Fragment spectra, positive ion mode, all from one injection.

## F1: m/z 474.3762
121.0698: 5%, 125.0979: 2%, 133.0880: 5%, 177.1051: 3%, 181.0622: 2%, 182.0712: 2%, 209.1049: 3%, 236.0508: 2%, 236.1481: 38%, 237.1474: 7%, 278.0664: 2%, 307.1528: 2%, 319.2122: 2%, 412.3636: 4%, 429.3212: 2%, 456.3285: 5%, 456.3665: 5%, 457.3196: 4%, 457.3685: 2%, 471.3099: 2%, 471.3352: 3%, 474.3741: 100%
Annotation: Tentative composition C26H52NO6+. Retention time: 6.2 min.
Peak formulas, by exact mass: 474.3741 = C26H52NO6+ precursor | 456.3665 = C26H50NO5+ loss of H2O | 429.3212 = C24H45O6+ loss of C2H7N | 319.2122 = C16H31O6+ | 237.1474 = C14H21O3+ | 236.1481 = C10H22NO5+ | 125.0979 = C8H13O+

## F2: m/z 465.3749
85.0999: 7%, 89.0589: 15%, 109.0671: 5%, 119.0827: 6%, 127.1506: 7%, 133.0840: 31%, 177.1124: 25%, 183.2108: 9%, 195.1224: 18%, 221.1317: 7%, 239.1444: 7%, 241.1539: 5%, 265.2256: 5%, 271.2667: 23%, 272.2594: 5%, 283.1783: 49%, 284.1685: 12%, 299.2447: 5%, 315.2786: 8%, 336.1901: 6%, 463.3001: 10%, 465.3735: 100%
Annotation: Ion C25H53O7+, likely [M+H]+ of C25H52O7; structure open. This scan alone may not settle the call. Retention time: 6.6 min.
Peak formulas, by exact mass: 465.3735 = C25H53O7+ precursor | 283.1783 = C12H27O7+ | 195.1224 = C8H19O5+ | 183.2108 = C13H27+ | 85.0999 = C6H13+
Ranked candidates for C25H52O7 [M+H]+: 0.26 CCCCCCCCCCCCCOCCOCCOCCOCCOCCOCCO | 0.05 CC(C)CCCCCCCCCCOCCOCCOCCOCCOCCOCCO | 0.05 CCCCCCCCC(CCCC)OCCOCCOCCOCCOCCOCCO | 0.04 CCCCCCC(CCCCC)COCCOCCOCCOCCOCCOCCO | 0.04 CCCCCCCC(CCCCC)OCCOCCOCCOCCOCCOCCO | 0.56 other

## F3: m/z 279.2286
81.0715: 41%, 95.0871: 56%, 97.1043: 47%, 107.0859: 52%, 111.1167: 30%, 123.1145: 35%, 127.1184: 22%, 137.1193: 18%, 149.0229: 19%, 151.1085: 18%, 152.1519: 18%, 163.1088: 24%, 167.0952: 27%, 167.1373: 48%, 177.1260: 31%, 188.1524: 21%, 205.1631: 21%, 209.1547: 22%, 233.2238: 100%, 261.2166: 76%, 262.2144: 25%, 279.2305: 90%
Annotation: Composition C18H31O2+; not identified further. This scan alone may not settle the call. Retention time: 6.5 min.

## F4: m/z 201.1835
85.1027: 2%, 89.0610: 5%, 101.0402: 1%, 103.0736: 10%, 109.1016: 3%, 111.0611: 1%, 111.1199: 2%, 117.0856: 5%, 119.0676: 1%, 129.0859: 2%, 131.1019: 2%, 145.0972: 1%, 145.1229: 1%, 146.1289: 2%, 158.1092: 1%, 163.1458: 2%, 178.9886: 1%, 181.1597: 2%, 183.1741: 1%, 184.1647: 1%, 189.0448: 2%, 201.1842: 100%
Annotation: Ion C12H25O2+, likely [M+H]+ of C12H24O2; structure open. Retention time: 6.2 min.

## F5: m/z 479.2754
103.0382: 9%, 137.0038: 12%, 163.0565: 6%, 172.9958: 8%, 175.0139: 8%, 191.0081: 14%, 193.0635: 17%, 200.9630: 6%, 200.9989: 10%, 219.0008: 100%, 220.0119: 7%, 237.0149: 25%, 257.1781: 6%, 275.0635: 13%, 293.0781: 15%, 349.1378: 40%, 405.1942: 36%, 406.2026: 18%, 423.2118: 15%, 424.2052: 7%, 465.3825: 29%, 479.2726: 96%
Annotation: Precursor loses C4H8 to 423.2118. Small ions: 103.0382 C4H7O3+. No confident formula. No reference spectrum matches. Retention time: 6.7 min.

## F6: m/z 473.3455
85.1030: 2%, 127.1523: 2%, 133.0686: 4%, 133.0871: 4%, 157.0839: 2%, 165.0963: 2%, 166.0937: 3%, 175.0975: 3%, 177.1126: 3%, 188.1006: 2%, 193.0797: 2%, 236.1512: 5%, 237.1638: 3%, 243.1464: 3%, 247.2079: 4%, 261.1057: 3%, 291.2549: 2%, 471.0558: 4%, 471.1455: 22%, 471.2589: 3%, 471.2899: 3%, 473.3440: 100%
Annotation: Tentative composition C24H50NaO7+. Another ion of the same compound would help confirm this. Retention time: 6.3 min.

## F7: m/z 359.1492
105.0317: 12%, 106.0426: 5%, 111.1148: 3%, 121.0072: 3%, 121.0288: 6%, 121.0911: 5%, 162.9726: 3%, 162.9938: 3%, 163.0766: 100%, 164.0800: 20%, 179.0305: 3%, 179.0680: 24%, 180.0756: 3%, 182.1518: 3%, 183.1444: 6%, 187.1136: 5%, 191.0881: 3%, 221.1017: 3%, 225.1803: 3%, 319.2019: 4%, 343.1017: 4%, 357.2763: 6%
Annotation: Composition C20H23O6+; not identified further. This scan alone may not settle the call. Retention time: 6.3 min.
Peak formulas, by exact mass: 187.1136 = C13H15O+ | 163.0766 = C10H11O2+ | 121.0288 = C7H5O2+ | 105.0317 = C7H5O+

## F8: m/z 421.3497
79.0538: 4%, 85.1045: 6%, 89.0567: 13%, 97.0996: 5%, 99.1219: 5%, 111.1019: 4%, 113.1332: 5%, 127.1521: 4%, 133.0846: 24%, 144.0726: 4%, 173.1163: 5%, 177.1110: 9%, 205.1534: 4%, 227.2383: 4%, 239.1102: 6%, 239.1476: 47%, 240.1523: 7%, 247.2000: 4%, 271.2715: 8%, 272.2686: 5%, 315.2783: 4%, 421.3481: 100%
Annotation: Ion C23H49O6+, likely [M+H]+ of C23H48O6; structure open. This scan alone may not settle the call. Retention time: 6.6 min.
Peak formulas, by exact mass: 421.3481 = C23H49O6+ precursor | 239.1476 = C10H23O6+ | 227.2383 = C15H31O+ | 173.1163 = C9H17O3+ | 113.1332 = C8H17+ | 97.0996 = C7H13+ | 79.0538 = C6H7+
Ranked candidates for C23H48O6 [M+H]+: 0.31 2-[2-[2-[2-(2-tridecoxyethoxy)ethoxy]ethoxy]ethoxy]ethanol, CCCCCCCCCCCCCOCCOCCOCCOCCOCCO | 0.06 CCCCCCCOCCOCCOCCOCCOCCOCCCCCC | 0.05 CCCCCCCCOCCOCCOCCOCCOCCOCCCCC | 0.04 CCCCCCCC(CCCCC)OCCOCCOCCOCCOCCO | 0.03 CCCCCCCCC(CCCC)OCCOCCOCCOCCOCCO | 0.51 other

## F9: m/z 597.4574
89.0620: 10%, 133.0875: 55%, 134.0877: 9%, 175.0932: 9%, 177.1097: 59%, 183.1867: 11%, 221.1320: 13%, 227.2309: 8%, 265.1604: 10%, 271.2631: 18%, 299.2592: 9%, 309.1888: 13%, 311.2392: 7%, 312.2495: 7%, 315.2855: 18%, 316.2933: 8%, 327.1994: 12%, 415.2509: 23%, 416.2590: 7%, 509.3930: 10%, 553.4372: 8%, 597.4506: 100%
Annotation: Tentative composition C31H65O10+. This scan alone may not settle the call. Retention time: 6.7 min.
Peak formulas, by exact mass: 597.4506 = C31H65O10+ precursor | 553.4372 = C29H61O9+ loss of C2H4O | 415.2509 = C18H39O10+ | 327.1994 = C14H31O8+ | 315.2855 = C19H39O3+ | 311.2392 = C22H31O+ | 309.1888 = C14H29O7+ | 299.2592 = C18H35O3+ | 271.2631 = C17H35O2+ | 265.1604 = C19H21O+ | 221.1320 = C17H17+ | 133.0875 = C6H13O3+
Ranked candidates for C31H64O10 [M+H]+: 0.09 CCCCCCCCCCCCCOCCOCCOCCOCCOCCOCCOCCOCCOCCO | 0.06 CCCCCCCC(CCCCC)OCCOCCOCCOCCOCCOCCOCCOCCOCCO | 0.85 other

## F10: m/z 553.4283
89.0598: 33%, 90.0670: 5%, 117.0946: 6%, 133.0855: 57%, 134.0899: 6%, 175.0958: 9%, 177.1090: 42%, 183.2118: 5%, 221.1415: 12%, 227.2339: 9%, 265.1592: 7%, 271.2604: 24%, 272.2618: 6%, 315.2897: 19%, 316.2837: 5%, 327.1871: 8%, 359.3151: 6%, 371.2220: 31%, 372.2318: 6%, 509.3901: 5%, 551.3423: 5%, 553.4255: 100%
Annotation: Tentative composition C29H61O9+. This scan alone may not settle the call. Retention time: 6.7 min.
Peak formulas, by exact mass: 553.4255 = C29H61O9+ precursor | 359.3151 = C21H43O4+ | 315.2897 = C19H39O3+ | 271.2604 = C17H35O2+ | 183.2118 = C13H27+ | 175.0958 = C8H15O4+ | 133.0855 = C6H13O3+ | 89.0598 = C4H9O2+

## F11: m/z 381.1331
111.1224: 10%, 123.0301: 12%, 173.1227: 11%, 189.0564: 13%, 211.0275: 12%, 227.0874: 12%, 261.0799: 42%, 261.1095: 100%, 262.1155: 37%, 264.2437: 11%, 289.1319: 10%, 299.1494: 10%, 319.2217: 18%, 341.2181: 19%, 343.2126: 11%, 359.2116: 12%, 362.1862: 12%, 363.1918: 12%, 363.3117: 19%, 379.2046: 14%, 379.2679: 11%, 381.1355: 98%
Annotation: Tentative composition C20H22NaO6+. This scan alone may not settle the call. Retention time: 6.3 min.

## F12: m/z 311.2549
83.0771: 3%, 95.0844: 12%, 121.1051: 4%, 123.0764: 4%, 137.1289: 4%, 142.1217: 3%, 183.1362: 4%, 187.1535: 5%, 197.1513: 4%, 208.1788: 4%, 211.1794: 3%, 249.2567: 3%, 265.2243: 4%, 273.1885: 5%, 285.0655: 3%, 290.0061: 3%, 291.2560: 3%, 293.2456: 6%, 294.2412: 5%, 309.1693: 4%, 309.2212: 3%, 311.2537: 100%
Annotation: Composition C17H36NaO3+; not identified further. Another ion of the same compound would help confirm this. Retention time: 6.6 min.

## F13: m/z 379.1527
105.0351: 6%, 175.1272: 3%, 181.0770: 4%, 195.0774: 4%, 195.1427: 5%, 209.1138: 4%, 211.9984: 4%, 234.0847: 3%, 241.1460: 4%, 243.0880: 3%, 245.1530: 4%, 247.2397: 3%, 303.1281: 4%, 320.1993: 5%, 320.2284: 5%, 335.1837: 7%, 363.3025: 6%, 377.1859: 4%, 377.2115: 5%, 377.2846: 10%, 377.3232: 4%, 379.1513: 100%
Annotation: Tentative composition C21H24NaO5+. Another ion of the same compound would help confirm this. Retention time: 6.4 min.

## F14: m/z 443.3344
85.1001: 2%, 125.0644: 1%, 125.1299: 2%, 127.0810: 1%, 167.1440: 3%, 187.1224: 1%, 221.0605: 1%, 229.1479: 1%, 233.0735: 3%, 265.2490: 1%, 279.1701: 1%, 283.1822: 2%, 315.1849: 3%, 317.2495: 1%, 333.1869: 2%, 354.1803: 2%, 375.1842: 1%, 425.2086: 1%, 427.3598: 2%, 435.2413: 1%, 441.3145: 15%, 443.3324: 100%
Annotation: Tentative composition C23H48NaO6+. Another ion of the same compound would help confirm this. Retention time: 6.5 min.

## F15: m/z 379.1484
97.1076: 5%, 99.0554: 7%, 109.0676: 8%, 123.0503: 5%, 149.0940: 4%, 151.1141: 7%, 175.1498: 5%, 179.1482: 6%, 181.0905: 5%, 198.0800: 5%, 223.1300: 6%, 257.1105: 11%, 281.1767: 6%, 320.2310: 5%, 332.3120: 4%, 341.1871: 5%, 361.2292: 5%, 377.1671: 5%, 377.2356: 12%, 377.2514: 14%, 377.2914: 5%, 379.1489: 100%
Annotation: Tentative composition C21H24NaO5+. Another ion of the same compound would help confirm this. Retention time: 6.4 min.

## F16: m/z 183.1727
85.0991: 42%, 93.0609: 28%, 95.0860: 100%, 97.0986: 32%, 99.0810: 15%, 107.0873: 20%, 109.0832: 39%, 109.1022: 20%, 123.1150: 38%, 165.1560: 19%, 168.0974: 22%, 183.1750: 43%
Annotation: Ion C12H23O+, likely [M+H]+ of C12H22O; structure open. Retention time: 6.2 min.

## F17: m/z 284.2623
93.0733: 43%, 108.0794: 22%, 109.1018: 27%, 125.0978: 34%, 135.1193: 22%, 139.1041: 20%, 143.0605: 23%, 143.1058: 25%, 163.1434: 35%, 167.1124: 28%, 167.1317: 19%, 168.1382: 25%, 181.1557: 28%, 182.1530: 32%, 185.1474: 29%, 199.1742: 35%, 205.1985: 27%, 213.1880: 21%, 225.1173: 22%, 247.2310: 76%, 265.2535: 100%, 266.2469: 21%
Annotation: Small ions: 125.0978 C8H13O+, 109.1018 C8H13+. No confident formula. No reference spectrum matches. Retention time: 6.4 min.

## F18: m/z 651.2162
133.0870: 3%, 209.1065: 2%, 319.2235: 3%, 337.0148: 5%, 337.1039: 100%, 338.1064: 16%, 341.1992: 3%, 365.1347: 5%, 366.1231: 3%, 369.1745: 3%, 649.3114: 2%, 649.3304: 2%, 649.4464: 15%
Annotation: Tentative composition C36H36NaO10+. Retention time: 6.4 min.

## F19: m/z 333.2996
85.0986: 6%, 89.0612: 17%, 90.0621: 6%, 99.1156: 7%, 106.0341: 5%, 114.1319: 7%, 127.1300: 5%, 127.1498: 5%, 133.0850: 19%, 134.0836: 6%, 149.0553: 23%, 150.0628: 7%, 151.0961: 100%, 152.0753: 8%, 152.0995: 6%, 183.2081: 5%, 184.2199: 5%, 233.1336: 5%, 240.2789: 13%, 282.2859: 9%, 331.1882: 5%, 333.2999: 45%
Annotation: Ion C19H41O4+, likely [M+H]+ of C19H40O4; structure open. This scan alone may not settle the call. Retention time: 6.6 min.
Peak formulas, by exact mass: 333.2999 = C19H41O4+ precursor | 151.0961 = C6H15O4+ | 127.1498 = C9H19+ | 99.1156 = C7H15+
Ranked candidates for C19H40O4 [M+H]+: 0.32 2-[2-(2-tridecoxyethoxy)ethoxy]ethanol, CCCCCCCCCCCCCOCCOCCOCCO | 0.68 other

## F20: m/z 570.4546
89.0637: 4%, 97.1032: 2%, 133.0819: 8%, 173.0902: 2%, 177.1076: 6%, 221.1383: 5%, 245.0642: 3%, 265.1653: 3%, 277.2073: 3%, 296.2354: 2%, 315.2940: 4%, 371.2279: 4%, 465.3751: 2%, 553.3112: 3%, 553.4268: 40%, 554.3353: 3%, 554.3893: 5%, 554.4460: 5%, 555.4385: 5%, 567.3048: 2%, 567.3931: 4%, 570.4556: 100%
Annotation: Ion C29H64NO9+, likely [M+NH4]+ of C29H60O9; structure open. This scan alone may not settle the call. Retention time: 6.6 min.
Peak formulas, by exact mass: 570.4556 = C29H64NO9+ precursor | 553.4268 = C29H61O9+ loss of NH3 | 465.3751 = C25H53O7+ | 371.2279 = C16H35O9+ | 296.2354 = C21H30N+ | 265.1653 = C12H25O6+ | 221.1383 = C10H21O5+
Ranked candidates for C29H60O9 [M+NH4]+: 0.27 CCCCCCCCCCCCCOCCOCCOCCOCCOCCOCCOCCOCCO | 0.06 CC(C)CCCCCCCCCCOCCOCCOCCOCCOCCOCCOCCOCCO | 0.67 other

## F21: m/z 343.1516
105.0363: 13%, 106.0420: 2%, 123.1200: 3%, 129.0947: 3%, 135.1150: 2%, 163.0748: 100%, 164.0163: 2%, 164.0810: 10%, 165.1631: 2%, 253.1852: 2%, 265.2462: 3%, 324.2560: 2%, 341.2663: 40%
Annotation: Likely Di(propylene glycol) dibenzoate, CC(COCC(C)OC(=O)c1ccccc1)OC(=O)c1ccccc1 (C20H22O5, [M+H]+). This scan alone may not settle the call. Retention time: 6.6 min.
Peak formulas, by exact mass: 163.0748 = C10H11O2+
Ranked candidates for C20H22O5 [M+H]+: 0.77 Di(propylene glycol) dibenzoate, CC(COCC(C)OC(=O)c1ccccc1)OC(=O)c1ccccc1 | 0.03 2-(2-benzoyloxypropoxy)propyl benzoate, CC(COC(=O)c1ccccc1)OCC(C)OC(=O)c1ccccc1 | 0.20 other

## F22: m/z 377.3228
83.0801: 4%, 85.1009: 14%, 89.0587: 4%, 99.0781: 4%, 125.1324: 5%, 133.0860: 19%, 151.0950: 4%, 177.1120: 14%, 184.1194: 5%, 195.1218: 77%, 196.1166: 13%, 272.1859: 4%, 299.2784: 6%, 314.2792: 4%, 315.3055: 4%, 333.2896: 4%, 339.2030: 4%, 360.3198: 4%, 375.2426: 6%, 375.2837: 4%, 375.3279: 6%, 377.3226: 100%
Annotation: Tentative composition C21H45O5+. Retention time: 6.6 min.
Peak formulas, by exact mass: 377.3226 = C21H45O5+ precursor | 195.1218 = C8H19O5+ | 151.0950 = C6H15O4+ | 125.1324 = C9H17+ | 85.1009 = C6H13+
Ranked candidates for C21H44O5 [M+H]+: 0.30 2-[2-[2-(2-tridecoxyethoxy)ethoxy]ethoxy]ethanol, CCCCCCCCCCCCCOCCOCCOCCOCCO | 0.70 other

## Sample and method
Source given for the study: environmental samples
Instrument: maXis
Treatment: cadaver decomposition
Setting: temperate forest facility
Material: soil swab near human cadaver
Method: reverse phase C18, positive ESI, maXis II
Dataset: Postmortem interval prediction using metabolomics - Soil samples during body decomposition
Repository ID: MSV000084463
